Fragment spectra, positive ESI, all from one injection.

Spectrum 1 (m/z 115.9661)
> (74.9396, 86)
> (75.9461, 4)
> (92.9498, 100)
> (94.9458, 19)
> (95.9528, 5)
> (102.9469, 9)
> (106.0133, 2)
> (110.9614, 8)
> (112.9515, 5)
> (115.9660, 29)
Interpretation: Likely inorganic or metal-containing ion. Estimated probability 0.80. Retention time: 6.2 min.

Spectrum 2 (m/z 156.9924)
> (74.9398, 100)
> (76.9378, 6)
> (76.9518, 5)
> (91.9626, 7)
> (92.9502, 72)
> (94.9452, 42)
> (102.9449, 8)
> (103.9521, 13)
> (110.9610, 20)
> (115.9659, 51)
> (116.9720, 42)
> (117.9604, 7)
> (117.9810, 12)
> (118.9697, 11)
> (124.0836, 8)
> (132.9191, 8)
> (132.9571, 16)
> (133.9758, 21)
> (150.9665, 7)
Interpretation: Likely inorganic or metal-containing ion. Estimated probability 0.80. Retention time: 6.3 min.

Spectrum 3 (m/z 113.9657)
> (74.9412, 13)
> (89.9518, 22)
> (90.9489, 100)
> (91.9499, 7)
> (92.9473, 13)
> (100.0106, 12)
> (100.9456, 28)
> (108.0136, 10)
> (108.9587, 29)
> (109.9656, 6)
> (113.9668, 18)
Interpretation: Reads as iron adduct ion (FeC2H4NO+). Estimated probability 0.96. Retention time: 6.5 min.

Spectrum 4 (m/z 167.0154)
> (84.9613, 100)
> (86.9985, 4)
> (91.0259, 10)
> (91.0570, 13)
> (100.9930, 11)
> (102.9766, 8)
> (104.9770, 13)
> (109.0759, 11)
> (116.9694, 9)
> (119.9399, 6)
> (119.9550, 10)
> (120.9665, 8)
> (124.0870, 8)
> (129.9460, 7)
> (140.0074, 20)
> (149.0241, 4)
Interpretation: Likely inorganic or metal-containing ion. This scan alone may not settle the call. Estimated probability 0.76. Retention time: 6.5 min.

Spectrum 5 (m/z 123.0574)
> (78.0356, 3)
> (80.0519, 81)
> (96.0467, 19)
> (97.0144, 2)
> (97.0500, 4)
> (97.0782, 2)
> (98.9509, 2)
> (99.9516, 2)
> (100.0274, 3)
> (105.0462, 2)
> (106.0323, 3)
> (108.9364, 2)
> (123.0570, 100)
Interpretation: Precursor loses HCN to 96.0467, HNCO to 80.0519. Retention time: 6.6 min.

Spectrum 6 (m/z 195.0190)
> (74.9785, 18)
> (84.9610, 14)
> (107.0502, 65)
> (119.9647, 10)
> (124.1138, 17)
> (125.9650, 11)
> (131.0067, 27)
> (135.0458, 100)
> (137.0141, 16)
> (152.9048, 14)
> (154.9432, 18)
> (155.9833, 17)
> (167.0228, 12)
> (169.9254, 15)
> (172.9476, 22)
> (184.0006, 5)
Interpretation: Precursor loses CO to 167.0228. Retention time: 6.7 min.

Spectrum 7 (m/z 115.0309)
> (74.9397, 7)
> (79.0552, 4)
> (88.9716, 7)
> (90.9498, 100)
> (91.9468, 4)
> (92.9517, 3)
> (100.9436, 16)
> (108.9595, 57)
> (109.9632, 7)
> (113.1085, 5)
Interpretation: Likely inorganic or metal-containing ion. Estimated probability 0.80. Retention time: 6.8 min.

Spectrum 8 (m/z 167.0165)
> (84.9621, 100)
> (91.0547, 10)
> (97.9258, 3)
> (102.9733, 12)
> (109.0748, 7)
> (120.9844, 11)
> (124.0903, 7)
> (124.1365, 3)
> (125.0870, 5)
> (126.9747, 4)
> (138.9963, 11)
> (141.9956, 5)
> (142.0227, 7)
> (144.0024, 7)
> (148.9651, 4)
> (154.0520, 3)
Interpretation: Likely inorganic or metal-containing ion. Estimated probability 0.80. Retention time: 6.9 min.

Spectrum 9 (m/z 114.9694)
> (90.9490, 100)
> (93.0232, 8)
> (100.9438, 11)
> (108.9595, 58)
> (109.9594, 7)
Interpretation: Likely inorganic or metal-containing ion. This scan alone may not settle the call. Estimated probability 0.76. Retention time: 6.9 min.

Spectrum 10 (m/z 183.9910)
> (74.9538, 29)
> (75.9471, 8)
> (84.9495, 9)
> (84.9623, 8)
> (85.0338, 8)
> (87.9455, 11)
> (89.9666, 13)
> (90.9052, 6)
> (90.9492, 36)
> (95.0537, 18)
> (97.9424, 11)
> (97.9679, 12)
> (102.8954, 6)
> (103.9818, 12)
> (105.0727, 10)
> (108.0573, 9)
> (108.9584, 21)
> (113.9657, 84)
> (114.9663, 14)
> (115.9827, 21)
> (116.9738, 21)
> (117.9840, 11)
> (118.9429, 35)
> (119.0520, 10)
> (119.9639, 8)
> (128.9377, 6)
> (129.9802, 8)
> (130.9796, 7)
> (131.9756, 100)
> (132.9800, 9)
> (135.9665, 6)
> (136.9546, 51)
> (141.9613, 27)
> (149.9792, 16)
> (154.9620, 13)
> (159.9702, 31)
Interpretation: Likely inorganic or metal-containing ion. Estimated probability 0.80. Retention time: 7.0 min.

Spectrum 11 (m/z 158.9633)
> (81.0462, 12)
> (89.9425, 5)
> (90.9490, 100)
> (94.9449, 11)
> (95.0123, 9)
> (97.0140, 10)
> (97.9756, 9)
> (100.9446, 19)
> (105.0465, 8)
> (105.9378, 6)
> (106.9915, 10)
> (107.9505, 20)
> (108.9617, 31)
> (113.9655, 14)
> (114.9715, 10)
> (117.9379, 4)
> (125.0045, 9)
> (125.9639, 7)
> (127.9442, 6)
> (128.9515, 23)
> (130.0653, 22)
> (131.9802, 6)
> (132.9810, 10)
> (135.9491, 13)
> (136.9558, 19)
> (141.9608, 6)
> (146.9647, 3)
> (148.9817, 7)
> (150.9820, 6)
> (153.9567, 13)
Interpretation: Likely inorganic or metal-containing ion. Estimated probability 0.80. Retention time: 7.0 min.

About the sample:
Organism or sample type: Mus musculus
MS platform: maXis
Study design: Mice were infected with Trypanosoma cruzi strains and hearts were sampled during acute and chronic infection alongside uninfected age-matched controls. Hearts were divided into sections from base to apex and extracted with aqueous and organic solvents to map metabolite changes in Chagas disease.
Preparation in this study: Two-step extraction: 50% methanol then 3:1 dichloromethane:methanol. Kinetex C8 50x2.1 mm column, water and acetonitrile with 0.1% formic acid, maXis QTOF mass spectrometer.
Health: uninfected control
Material: heart tissue
Title: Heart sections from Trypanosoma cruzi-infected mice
